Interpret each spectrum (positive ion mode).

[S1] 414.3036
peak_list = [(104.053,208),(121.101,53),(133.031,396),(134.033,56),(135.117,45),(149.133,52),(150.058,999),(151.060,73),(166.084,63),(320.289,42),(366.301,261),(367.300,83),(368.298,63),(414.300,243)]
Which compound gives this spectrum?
Tentatively the lipid FA 18:1 amide of methionine (C23H43NO3S, [M+H]+). Retention time: 9.6 min.
Peak assignments: m/z 414.300 C23H44NO3S+ precursor; m/z 368.298 C22H42NOS+ loss of CH2O2; m/z 366.301 C22H40NO3+ loss of CH4S; m/z 150.058 C5H12NO2S+; m/z 135.117 C10H15+; m/z 133.031 C5H9O2S+; m/z 121.101 C9H13+; m/z 104.053 C4H10NS+

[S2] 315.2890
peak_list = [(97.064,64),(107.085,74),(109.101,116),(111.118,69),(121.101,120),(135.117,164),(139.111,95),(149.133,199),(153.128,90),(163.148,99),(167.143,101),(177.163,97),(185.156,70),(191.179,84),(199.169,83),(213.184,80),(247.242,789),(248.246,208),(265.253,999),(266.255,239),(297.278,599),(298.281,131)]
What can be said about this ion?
[M+H]+ of C19H38O3; a weak lead is methyl 11-hydroxyoctadecanoate, CCCCCCCC(O)CCCCCCCCCC(=O)OC or something close to it. Likely class: Fatty Acyls. Retention time: 9.5 min.
Chance of each structure for C19H38O3 [M+H]+: 0.15 methyl 10-hydroxyoctadecanoate, CCCCCCCCC(O)CCCCCCCCC(=O)OC; 0.11 methyl 11-hydroxyoctadecanoate, CCCCCCCC(O)CCCCCCCCCC(=O)OC; 0.09 Methyl 12-hydroxyoctadecanoate, CCCCCCC(O)CCCCCCCCCCC(=O)OC; 0.09 methyl 13-hydroxyoctadecanoate, CCCCCC(O)CCCCCCCCCCCC(=O)OC; 0.09 methyl (9R)-9-hydroxyoctadecanoate, CCCCCCCCCC(O)CCCCCCCC(=O)OC; 0.47 other
Peak assignments: m/z 297.278 C19H37O2+ loss of H2O; m/z 265.253 C18H33O+ loss of CH6O2; m/z 247.242 C18H31+ loss of CH8O3; m/z 213.184 C13H25O2+; m/z 199.169 C12H23O2+; m/z 167.143 C11H19O+; m/z 163.148 C12H19+; m/z 153.128 C10H17O+; m/z 149.133 C11H17+; m/z 139.111 C9H15O+; m/z 135.117 C10H15+; m/z 121.101 C9H13+; m/z 111.118 C8H15+; m/z 109.101 C8H13+; m/z 107.085 C8H11+; m/z 97.064 C6H9O+

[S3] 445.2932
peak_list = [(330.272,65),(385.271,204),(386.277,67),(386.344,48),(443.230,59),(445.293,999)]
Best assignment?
Tentative composition C25H42NaO5+. Retention time: 9.8 min.

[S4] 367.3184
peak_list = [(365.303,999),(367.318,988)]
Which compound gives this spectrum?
Tentative composition C21H44NaO3+. Retention time: 10.0 min.

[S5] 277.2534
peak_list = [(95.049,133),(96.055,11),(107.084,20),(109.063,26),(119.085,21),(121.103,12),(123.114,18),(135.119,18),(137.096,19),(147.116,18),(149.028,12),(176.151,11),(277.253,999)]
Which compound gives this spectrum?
Likely formula C19H32O ([M+H]+, ion C19H33O+). Retention time: 9.7 min.
Chance of each structure for C19H32O [M+H]+: 0.24 3-tridecylphenol, CCCCCCCCCCCCCc1cccc(O)c1; 0.07 2-[(E)-pentadec-1-enyl]furan, CCCCCCCCCCCCCC=Cc1ccco1; 0.69 other
Peak assignments: m/z 277.253 C19H33O+ precursor; m/z 147.116 C11H15+; m/z 137.096 C9H13O+; m/z 119.085 C9H11+; m/z 95.049 C6H7O+

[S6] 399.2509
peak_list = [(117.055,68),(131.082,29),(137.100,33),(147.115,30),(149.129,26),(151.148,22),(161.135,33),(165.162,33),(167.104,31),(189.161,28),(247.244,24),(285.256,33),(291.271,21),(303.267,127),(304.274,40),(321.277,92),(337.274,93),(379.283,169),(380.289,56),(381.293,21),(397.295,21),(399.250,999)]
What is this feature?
Tentative composition C23H36NaO4+. This ion alone may not settle the call. Retention time: 9.7 min.

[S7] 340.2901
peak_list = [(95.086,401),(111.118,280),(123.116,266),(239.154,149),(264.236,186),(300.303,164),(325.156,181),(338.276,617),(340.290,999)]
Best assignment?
Small ions: 123.116 C9H15+, 95.086 C7H11+. Retention time: 9.8 min.

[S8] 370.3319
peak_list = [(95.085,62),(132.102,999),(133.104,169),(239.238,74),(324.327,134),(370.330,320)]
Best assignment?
[M+H]+ of C22H43NO3; a weak lead is Leu-C16:0, CCCCCCCCCCCCCCCC(=O)NC(CC(C)C)C(=O)O or something close to it. Likely class: Carboxylic acids and derivatives. Retention time: 9.9 min.
Chance of each structure for C22H43NO3 [M+H]+: 0.36 Leu-C16:0, CCCCCCCCCCCCCCCC(=O)NC(CC(C)C)C(=O)O; 0.07 N-Palmitoyl isoleucine, CCCCCCCCCCCCCCCC(=O)NC(C(=O)O)C(C)CC; 0.57 other
Peak assignments: m/z 370.330 C22H44NO3+ precursor; m/z 324.327 C21H42NO+ loss of CH2O2; m/z 239.238 C16H31O+; m/z 132.102 C6H14NO2+; m/z 95.085 C7H11+

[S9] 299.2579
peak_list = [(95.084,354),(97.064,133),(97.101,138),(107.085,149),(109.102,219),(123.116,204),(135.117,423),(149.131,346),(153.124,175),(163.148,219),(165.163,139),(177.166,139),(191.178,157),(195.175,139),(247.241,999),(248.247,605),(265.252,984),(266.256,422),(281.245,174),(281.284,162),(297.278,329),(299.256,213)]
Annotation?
Likely formula C18H34O3 ([M+H]+, ion C18H35O3+). Retention time: 9.8 min.

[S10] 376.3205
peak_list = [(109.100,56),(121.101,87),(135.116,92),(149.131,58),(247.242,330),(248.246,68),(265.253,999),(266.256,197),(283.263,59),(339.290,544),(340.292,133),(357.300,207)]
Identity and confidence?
Tentative composition C24H42NO2+. A better scan would help confirm this. Retention time: 9.5 min.
Chance of each structure for C24H41NO2 [M+H]+: 0.14 N-[2-(4-hydroxyphenyl)ethyl]hexadecanamide, CCCCCCCCCCCCCCCC(=O)NCCc1ccc(O)cc1; 0.05 CCCCCCCCCCCCCCCC(=O)NCCc1cccc(O)c1 (in silico); 0.03 N-[(4-methoxyphenyl)methyl]hexadecanamide, CCCCCCCCCCCCCCCC(=O)NCc1ccc(OC)cc1; 0.78 other
Peak assignments: m/z 357.300 C24H39NO+•; m/z 339.290 C24H37N+•; m/z 283.263 C18H35O2+ loss of C6H7N; m/z 265.253 C18H33O+; m/z 247.242 C18H31+; m/z 149.131 C11H17+; m/z 135.116 C10H15+; m/z 121.101 C9H13+; m/z 109.100 C8H13+

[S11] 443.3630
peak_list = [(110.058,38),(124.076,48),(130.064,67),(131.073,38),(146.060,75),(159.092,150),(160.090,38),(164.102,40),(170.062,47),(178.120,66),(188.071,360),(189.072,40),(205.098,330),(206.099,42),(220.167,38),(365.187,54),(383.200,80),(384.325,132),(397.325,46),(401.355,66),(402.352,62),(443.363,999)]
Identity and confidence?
Tentative composition C28H47N2O2+. Retention time: 9.5 min.
Peak assignments: m/z 443.363 C28H47N2O2+ precursor; m/z 401.355 C26H45N2O+ loss of C2H2O; m/z 384.325 C26H42NO+ loss of C2H5NO; m/z 205.098 C11H13N2O2+; m/z 188.071 C11H10NO2+; m/z 159.092 C10H11N2+; m/z 146.060 C9H8NO+; m/z 131.073 C9H9N+•; m/z 124.076 C7H10NO+

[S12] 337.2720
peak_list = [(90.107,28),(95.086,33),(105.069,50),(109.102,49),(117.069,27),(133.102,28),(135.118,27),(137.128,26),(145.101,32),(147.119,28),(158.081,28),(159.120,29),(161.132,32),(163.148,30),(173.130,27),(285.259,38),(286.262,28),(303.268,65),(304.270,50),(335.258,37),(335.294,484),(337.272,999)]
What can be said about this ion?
Tentative composition C21H37O3+. A better scan would help confirm this. Retention time: 9.5 min.

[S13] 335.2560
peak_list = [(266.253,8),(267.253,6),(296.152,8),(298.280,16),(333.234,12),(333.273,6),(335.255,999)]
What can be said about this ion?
Ion formula C19H36NaO3+; adduct and structure open. This ion alone may not settle the call. Retention time: 9.8 min.

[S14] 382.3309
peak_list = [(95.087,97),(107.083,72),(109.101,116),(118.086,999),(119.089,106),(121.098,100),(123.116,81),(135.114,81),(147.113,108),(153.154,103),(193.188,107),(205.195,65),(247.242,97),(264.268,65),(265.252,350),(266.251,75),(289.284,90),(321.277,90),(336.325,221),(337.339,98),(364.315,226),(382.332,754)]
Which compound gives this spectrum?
Tentatively the lipid FA 18:1 amide of valine (C23H43NO3, [M+H]+). A better scan would help confirm this. Retention time: 9.8 min.
Peak assignments: m/z 382.332 C23H44NO3+ precursor; m/z 336.325 C22H42NO+ loss of CH2O2; m/z 321.277 C21H37O2+ loss of C2H7NO; m/z 265.252 C18H33O+; m/z 264.268 C18H34N+; m/z 247.242 C18H31+; m/z 205.195 C15H25+; m/z 118.086 C5H12NO2+; m/z 109.101 C8H13+

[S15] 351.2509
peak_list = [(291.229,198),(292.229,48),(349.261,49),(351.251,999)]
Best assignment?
Tentative composition C19H36NaO4+. Retention time: 9.9 min.
Peak assignments: m/z 351.251 C19H36NaO4+ precursor; m/z 291.229 C17H32NaO2+ loss of C2H4O2

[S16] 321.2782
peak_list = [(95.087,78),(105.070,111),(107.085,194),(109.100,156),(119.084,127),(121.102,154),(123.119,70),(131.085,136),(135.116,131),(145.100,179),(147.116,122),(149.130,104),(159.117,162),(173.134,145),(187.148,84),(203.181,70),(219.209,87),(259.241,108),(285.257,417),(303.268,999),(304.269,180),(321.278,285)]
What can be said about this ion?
Tentatively the lipid FA 21:3 (C21H36O2, [M+H]+). Retention time: 9.5 min.
Peak assignments: m/z 321.278 C21H37O2+ precursor; m/z 303.268 C21H35O+ loss of H2O; m/z 285.257 C21H33+ loss of 2 H2O; m/z 259.241 C19H31+ loss of C2H6O2; m/z 219.209 C16H27+; m/z 159.117 C12H15+; m/z 147.116 C11H15+; m/z 145.100 C11H13+; m/z 135.116 C10H15+; m/z 131.085 C10H11+; m/z 121.102 C9H13+; m/z 109.100 C8H13+; m/z 107.085 C8H11+; m/z 105.070 C8H9+

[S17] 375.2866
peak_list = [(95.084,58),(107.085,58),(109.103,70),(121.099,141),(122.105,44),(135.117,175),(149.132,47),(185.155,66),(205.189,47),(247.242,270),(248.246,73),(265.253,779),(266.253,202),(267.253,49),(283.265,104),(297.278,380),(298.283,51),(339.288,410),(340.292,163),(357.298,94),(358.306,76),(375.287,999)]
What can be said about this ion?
Small ions: 149.132 C11H17+, 135.117 C10H15+, 107.085 C8H11+. Formula candidates: C22H40NaO3+, score 0.10. Retention time: 9.5 min.

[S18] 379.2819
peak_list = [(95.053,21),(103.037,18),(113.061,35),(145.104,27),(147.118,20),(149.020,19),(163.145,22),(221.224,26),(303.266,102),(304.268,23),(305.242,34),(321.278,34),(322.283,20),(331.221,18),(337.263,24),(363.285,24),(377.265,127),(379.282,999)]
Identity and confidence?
Tentative composition C21H40NaO4+. Retention time: 9.9 min.

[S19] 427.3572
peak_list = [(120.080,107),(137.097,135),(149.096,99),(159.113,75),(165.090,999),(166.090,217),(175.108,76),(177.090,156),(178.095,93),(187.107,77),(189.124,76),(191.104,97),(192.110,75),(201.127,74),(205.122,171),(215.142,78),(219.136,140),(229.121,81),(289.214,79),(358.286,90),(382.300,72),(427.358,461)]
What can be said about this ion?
Formula candidates: C29H47O2+, score 0.70. Assuming C29H47O2+: assigned ions: 289.214 C19H29O2+, 229.121 C15H17O2+, 219.136 C14H19O2+, 215.142 C15H19O+, 205.122 C13H17O2+, 201.127 C14H17O+, 177.090 C11H13O2+, 165.090 C10H13O2+, 149.096 C10H13O+, 137.097 C9H13O+. Retention time: 9.7 min.

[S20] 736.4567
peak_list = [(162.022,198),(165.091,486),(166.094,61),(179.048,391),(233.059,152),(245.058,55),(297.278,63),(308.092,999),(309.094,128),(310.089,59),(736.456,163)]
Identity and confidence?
Likely formula C39H65N3O8S ([M+H]+, ion C39H66N3O8S+). Retention time: 9.6 min.
Peak assignments: m/z 736.456 C39H66N3O8S+ precursor; m/z 310.089 C18H16NO2S+; m/z 297.278 C19H37O2+; m/z 165.091 C10H13O2+; m/z 162.022 C5H8NO3S+

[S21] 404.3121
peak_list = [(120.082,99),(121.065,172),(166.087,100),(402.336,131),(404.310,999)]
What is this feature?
Tentatively the lipid FA 18:1 amide of norvaline (C23H43NO3, [M+Na]+). This ion alone may not settle the call. Retention time: 9.8 min.
Peak assignments: m/z 404.310 C23H43NNaO3+ precursor; m/z 166.087 C9H12NO2+; m/z 121.065 C8H9O+

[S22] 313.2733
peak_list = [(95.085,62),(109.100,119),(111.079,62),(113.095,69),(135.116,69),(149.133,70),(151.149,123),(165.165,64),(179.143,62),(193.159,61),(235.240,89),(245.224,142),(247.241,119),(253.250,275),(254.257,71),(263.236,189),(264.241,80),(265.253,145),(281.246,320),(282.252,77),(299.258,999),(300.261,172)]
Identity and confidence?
Likely formula C19H36O3 ([M+H]+, ion C19H37O3+). Likely class: Fatty Acyls. Retention time: 9.7 min.
Chance of each structure for C19H36O3 [M+H]+: 0.44 Methyl 10-oxooctadecanoate, CCCCCCCCC(=O)CCCCCCCCC(=O)OC; 0.56 other
Peak assignments: m/z 299.258 C18H35O3+ loss of CH2; m/z 281.246 C18H33O2+ loss of CH4O; m/z 265.253 C18H33O+ loss of CH4O2; m/z 263.236 C18H31O+ loss of CH6O2; m/z 247.241 C18H31+ loss of CH6O3; m/z 245.224 C18H29+ loss of CH8O3; m/z 151.149 C11H19+; m/z 149.133 C11H17+; m/z 135.116 C10H15+; m/z 113.095 C7H13O+; m/z 111.079 C7H11O+; m/z 95.085 C7H11+

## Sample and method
Organism: Homo sapiens
Mass spectrometer: maXis
Study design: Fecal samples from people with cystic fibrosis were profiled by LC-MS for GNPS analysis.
Sample: material: feces; clinical group: cystic fibrosis
Title: CF Fecal study
